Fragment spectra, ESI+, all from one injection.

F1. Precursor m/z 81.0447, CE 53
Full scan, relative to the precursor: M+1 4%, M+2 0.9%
51.4530 : 4%
51.7312 : 4%
53.9979 : 13%
54.0343 : 100% C3H4N+ (HCN lost)
62.2316 : 5%
63.3406 : 4%
70.3189 : 5%
81.0448 : 32% C4H5N2+ precursor
Annotation?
Ion C4H5N2+, likely [M+H]+ of C4H4N2; structure open. It comes off at 277 s.
Chance of each structure for C4H4N2 [M+H]+: Pyrimidine, c1cncnc1, p=0.29; Pyridazine, c1ccnnc1, p=0.07; Pyrazine, c1cnccn1, p=0.07; not listed, p=0.57

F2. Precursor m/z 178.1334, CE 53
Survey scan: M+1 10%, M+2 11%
70.0654 : 7% C4H8N+
101.1264 : 6%
135.0924 : 7% C8H11N2+ (C2H5N lost)
151.9031 : 6%
178.1343 : 100% C10H16N3+ precursor
Annotation?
Tentative composition C10H16N3+. It comes off at 274 s.
Chance of each structure for C10H15N3 [M+H]+: 4-piperazin-1-ylaniline, Nc1ccc(N2CCNCC2)cc1, p=0.26; 7-piperazin-1-yl-4H-azepine, C1=CN=C(N2CCNCC2)C=CC1, p=0.04; CC1=NN=C(C2=CCN(C)CC2)C1, p=0.03; not listed, p=0.67

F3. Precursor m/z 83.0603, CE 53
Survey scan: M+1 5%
50.6495 : 23%
56.0499 : 100% C3H6N+ (HCN lost)
Annotation?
Ion C4H7N2+, likely [M+H]+ of C4H6N2; structure open. A better scan would help confirm this. It comes off at 280 s.
Chance of each structure for C4H6N2 [M+H]+: Fomepizole, Cc1cn[nH]c1, p=0.34; 4-methylimidazole, Cc1cnc[nH]1, p=0.06; not listed, p=0.60

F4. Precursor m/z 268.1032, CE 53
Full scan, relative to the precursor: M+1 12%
91.9518 : 7%
119.0357 : 16% C5H3N4+
136.0622 : 100% C5H6N5+ protonated adenine
137.0464 : 10% C5H5N4O+
187.9393 : 7%
207.9143 : 6%
268.1055 : 14% C10H14N5O4+ precursor
Best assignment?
[M+H]+ of C10H13N5O4, probably Adenosine, Nc1ncnc2c1ncn2C1OC(CO)C(O)C1O. It comes off at 274 s.
Chance of each structure for C10H13N5O4 [M+H]+: Adenosine, Nc1ncnc2c1ncn2C1OC(CO)C(O)C1O, p=0.84; not listed, p=0.16

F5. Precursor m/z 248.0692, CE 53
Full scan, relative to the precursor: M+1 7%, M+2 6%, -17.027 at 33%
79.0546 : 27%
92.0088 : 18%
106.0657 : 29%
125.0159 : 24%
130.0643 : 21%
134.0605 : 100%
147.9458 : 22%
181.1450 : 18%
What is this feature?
Candidate ion formulas, none certain: C8H14N3O4S+, score 0.10. It comes off at 273 s.

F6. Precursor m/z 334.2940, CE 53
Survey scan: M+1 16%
57.0702 : 13% C4H9+
70.0654 : 39% C4H8N+
76.8924 : 11%
91.9509 : 10%
132.1024 : 11% C6H14NO2+
137.9453 : 12%
146.1183 : 27% C7H16NO2+
189.8006 : 11%
231.8325 : 13%
272.2592 : 52% C16H34NO2+ (C2H6O2 lost)
334.2959 : 100% C18H40NO4+ precursor
Identity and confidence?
Likely 2-[2-[decyl-[2-(2-hydroxyethoxy)ethyl]amino]ethoxy]ethanol, CCCCCCCCCCN(CCOCCO)CCOCCO or a close isomer (C18H39NO4, [M+H]+). It comes off at 274 s.
Chance of each structure for C18H39NO4 [M+H]+: 2-[2-[decyl-[2-(2-hydroxyethoxy)ethyl]amino]ethoxy]ethanol, CCCCCCCCCCN(CCOCCO)CCOCCO, p=0.70; not listed, p=0.30

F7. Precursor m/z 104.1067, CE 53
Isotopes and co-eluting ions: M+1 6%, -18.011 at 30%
53.5576 : 3%
58.0655 : 22% C3H8N+ (C2H6O lost)
60.0812 : 37% C3H10N+ (C2H4O lost)
67.3530 : 3%
104.1073 : 100% C5H14NO+ precursor
Which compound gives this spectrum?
[M]+ of C5H14NO; a weak lead is Choline, C[N+](C)(C)CCO or something close to it. It comes off at 274 s.
Chance of each structure for C5H14NO [M]+: Choline, C[N+](C)(C)CCO, p=0.47; not listed, p=0.53

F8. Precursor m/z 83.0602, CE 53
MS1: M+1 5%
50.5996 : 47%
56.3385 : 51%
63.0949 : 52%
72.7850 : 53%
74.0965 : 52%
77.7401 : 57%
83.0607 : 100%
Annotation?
Composition C4H7N2+; not identified further. A better scan would help confirm this. Some main peaks are unassigned, so the spectrum may be mixed. It comes off at 276 s.

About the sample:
Species: Rattus norvegicus
Acquired on: Thermo Q Exactive Orbitrap
Study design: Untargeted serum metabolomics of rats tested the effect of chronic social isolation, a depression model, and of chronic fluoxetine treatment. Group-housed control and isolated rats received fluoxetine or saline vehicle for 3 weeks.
Run details: treatment: vehicle (saline); health: control (group housed); material: serum; time: 3 weeks treatment; chromatography: HILIC; SeQuant ZIC-HILIC (150 x 2.1mm,5um)
Data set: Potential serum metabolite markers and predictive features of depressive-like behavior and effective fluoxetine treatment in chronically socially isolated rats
